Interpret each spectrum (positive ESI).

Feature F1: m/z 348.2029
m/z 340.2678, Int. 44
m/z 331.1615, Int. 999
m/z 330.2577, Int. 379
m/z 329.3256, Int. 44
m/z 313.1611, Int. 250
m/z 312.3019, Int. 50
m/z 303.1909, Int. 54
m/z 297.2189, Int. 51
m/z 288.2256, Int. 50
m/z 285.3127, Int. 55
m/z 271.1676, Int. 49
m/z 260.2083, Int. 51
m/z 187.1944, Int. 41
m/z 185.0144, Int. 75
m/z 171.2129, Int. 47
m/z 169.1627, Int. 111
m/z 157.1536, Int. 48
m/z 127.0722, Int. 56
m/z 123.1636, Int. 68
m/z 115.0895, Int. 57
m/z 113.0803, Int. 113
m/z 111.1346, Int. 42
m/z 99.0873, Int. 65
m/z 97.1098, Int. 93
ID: Tentative composition C16H30NO7+. This scan alone may not settle the call. Eluted at 3.0 min.

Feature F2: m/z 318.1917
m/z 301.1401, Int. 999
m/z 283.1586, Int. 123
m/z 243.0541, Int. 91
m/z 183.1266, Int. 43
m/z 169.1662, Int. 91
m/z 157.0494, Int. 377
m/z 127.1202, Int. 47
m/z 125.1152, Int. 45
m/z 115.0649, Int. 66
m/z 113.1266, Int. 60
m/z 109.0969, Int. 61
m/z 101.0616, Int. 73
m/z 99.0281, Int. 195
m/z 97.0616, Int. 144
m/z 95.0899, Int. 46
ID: The ion is C15H28NO6+. This scan alone may not settle the call. Much of the strong signal is not assigned to this ion. Eluted at 3.1 min.

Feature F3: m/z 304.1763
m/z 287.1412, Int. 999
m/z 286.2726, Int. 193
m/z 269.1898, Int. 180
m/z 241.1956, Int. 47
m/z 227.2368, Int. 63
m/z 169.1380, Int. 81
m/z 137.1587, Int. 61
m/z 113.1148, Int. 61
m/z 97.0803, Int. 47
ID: Tentative composition C14H26NO6+. This scan alone may not settle the call. Much of the strong signal is not assigned to this ion. Eluted at 3.1 min.

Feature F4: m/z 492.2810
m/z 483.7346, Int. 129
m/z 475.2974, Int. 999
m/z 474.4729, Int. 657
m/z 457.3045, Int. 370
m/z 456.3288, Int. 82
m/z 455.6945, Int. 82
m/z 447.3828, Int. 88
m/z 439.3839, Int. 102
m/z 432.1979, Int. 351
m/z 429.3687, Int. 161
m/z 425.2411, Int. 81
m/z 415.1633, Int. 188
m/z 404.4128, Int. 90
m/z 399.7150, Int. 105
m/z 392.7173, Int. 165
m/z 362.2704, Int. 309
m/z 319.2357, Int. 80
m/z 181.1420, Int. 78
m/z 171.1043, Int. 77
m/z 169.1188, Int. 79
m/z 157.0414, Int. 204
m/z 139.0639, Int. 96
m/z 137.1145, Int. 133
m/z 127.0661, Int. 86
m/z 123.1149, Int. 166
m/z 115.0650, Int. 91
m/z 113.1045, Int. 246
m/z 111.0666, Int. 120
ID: The ion is C23H42NO10+. This scan alone may not settle the call. Much of the strong signal is not assigned to this ion. Eluted at 3.2 min.

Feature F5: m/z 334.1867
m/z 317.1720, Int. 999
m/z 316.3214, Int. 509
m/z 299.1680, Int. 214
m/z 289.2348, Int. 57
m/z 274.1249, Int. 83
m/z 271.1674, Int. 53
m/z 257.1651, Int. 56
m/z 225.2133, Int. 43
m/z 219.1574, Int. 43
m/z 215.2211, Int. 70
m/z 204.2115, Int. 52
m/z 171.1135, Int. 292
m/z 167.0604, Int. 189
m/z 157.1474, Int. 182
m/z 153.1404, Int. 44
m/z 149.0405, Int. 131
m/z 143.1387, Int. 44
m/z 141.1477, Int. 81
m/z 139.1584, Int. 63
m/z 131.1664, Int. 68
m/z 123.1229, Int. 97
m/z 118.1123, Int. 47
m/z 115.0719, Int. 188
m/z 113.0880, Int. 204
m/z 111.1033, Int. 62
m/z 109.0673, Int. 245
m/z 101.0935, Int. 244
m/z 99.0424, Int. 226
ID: The ion is C15H28NO7+. This scan alone may not settle the call. Much of the strong signal is not assigned to this ion. Eluted at 3.4 min.

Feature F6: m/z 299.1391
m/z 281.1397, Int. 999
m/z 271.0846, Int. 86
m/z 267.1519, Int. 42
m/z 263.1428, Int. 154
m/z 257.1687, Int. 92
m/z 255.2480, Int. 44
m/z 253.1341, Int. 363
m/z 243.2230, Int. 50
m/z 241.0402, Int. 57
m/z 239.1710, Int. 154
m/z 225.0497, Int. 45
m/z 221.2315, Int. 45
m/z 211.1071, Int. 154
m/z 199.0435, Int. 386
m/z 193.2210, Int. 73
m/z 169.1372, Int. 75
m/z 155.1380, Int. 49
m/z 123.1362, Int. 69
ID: Tentative composition C17H19N2O3+. This scan alone may not settle the call. Eluted at 3.4 min.

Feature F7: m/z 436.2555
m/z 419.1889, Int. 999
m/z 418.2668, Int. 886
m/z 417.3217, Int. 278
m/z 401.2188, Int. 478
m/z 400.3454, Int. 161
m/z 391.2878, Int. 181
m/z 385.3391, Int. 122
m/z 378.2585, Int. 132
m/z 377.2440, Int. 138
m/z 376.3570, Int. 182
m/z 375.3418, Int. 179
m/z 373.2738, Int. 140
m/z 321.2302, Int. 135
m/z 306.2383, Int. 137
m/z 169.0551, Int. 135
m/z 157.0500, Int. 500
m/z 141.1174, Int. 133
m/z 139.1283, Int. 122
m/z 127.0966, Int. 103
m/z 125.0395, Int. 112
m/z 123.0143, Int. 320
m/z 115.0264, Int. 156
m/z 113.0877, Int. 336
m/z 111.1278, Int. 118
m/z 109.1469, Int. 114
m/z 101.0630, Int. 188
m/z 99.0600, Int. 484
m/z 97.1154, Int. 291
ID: Tentative composition C20H38NO9+. This scan alone may not settle the call. Much of the strong signal is not assigned to this ion. Eluted at 3.4 min.

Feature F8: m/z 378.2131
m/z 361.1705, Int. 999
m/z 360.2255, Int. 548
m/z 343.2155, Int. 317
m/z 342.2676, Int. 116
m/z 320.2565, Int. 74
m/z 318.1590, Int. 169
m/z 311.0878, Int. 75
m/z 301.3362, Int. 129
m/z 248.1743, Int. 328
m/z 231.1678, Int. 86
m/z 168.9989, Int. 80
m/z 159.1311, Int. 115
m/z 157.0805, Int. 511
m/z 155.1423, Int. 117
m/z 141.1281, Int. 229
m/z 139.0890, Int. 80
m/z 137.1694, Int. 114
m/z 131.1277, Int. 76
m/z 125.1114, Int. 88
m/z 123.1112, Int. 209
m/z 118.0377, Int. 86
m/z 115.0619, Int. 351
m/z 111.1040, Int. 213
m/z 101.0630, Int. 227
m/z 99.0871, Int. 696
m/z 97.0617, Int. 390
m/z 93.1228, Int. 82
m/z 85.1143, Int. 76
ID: Tentative composition C17H32NO8+. This scan alone may not settle the call. Much of the strong signal is not assigned to this ion. Eluted at 3.4 min.

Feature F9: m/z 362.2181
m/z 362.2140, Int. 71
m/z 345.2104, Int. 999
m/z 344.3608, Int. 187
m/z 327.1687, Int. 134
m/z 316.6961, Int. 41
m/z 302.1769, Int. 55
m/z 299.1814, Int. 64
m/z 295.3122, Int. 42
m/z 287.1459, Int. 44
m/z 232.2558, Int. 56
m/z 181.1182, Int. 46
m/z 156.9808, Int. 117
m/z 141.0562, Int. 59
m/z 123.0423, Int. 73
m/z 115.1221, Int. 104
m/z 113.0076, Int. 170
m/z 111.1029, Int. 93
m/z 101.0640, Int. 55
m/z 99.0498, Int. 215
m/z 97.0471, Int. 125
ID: The ion is C17H32NO7+. This scan alone may not settle the call. Much of the strong signal is not assigned to this ion. Eluted at 3.4 min.

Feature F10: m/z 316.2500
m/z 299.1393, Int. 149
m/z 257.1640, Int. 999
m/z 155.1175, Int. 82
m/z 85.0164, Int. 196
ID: Tentative composition C17H34NO4+. This scan alone may not settle the call. Eluted at 3.4 min.

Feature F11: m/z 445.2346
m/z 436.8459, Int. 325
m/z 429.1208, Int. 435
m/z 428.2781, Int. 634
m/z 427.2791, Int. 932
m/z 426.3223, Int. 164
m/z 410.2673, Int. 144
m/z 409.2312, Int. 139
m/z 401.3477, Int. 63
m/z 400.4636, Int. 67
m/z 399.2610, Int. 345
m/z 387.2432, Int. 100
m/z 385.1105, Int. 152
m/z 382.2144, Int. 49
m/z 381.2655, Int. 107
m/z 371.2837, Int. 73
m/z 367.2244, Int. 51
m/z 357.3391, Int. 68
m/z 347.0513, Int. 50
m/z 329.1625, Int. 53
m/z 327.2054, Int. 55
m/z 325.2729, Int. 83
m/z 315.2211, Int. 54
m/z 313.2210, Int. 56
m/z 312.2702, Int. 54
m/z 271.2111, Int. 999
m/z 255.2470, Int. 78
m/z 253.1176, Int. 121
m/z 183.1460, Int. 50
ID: Tentative composition C24H33N2O6+. This scan alone may not settle the call. Much of the strong signal is not assigned to this ion. Eluted at 3.6 min.

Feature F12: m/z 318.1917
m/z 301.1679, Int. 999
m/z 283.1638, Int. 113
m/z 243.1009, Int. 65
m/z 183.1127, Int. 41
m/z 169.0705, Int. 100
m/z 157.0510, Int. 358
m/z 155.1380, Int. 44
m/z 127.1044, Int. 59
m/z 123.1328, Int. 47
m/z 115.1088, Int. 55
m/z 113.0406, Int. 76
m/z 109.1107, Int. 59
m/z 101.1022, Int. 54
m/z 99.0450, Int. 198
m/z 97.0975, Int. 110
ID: Tentative composition C15H28NO6+. This scan alone may not settle the call. Eluted at 3.6 min.

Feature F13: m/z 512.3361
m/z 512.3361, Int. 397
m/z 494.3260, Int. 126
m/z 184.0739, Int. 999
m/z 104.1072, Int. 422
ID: Tentatively the lipid LPC 16:0;O (C24H50NO8P, [M+H]+). Eluted at 3.7 min.
Peak formulas, by exact mass: 512.3361 C24H51NO8P+ precursor; 494.3260 C24H49NO7P+ (H2O lost); 184.0739 C5H15NO4P+; 104.1072 C5H14NO+

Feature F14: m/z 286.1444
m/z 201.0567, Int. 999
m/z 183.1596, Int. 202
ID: The ion is C17H20NO3+. This scan alone may not settle the call. Eluted at 3.8 min.

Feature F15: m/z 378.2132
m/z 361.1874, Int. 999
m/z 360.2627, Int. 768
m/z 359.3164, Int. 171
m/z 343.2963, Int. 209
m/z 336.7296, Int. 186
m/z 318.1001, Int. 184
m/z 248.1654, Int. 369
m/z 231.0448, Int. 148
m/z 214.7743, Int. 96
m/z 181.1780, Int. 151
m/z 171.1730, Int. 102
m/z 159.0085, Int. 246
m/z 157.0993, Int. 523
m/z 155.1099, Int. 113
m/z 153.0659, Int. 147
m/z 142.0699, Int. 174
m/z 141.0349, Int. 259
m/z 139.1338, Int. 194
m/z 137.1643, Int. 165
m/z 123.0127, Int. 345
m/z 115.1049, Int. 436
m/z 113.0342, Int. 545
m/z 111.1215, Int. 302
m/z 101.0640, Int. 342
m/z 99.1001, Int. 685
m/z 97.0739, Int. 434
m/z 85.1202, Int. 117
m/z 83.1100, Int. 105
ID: Neutral losses: NH3 to 361.1874. Small ions: 113.0342 C4H5N2O2+. Formula: undetermined. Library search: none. Eluted at 3.8 min.

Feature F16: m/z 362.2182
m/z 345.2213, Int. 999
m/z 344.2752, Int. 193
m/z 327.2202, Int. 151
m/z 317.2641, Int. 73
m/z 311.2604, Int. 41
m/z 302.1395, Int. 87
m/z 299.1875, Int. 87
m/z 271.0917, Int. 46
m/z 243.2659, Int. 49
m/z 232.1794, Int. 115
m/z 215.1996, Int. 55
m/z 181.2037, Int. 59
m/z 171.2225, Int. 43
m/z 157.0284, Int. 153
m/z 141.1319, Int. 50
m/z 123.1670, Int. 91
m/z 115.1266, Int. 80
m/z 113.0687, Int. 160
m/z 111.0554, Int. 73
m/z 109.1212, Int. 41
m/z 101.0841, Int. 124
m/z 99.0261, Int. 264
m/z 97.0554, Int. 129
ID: The ion is C17H32NO7+. This scan alone may not settle the call. Much of the strong signal is not assigned to this ion. Eluted at 3.8 min.

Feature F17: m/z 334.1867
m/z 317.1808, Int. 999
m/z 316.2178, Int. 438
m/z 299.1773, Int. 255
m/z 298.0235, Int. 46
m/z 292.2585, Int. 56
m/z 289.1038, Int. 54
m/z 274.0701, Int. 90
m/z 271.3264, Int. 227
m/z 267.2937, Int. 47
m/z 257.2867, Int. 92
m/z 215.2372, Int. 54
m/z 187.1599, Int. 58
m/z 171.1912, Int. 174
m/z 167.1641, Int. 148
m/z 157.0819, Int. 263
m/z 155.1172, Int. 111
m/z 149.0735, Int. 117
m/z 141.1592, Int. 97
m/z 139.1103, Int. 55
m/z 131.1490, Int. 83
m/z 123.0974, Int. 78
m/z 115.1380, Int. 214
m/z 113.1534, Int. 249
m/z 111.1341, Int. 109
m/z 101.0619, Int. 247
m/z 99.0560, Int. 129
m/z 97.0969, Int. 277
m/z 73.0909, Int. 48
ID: The ion is C15H28NO7+. This scan alone may not settle the call. Much of the strong signal is not assigned to this ion. Eluted at 3.9 min.

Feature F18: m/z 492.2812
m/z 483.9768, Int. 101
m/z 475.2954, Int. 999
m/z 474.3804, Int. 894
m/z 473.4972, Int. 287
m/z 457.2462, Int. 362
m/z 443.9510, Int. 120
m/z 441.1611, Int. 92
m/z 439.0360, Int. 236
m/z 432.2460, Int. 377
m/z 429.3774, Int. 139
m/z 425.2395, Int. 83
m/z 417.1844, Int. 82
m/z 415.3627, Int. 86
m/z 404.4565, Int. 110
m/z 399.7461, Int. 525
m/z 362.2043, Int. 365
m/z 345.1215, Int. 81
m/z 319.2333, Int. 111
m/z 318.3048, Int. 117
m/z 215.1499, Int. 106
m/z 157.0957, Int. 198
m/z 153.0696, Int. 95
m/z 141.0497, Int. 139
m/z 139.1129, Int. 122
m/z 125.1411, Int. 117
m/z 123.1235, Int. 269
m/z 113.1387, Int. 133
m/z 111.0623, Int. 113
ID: Tentative composition C23H42NO10+. This scan alone may not settle the call. Much of the strong signal is not assigned to this ion. Eluted at 3.9 min.

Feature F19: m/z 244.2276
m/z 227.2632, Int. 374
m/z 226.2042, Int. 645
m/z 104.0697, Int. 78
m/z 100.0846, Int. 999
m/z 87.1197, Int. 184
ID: Tentative composition C14H30NO2+. Much of the strong signal is not assigned to this ion. Eluted at 4.0 min.

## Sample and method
Sample origin: Homo sapiens
Mass spectrometer: LTQ Velos ETD
Preparation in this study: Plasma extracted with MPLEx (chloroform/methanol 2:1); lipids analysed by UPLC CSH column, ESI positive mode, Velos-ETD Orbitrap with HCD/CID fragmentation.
Material: blood plasma
Method: LC-MS/MS lipidomics, positive mode
Data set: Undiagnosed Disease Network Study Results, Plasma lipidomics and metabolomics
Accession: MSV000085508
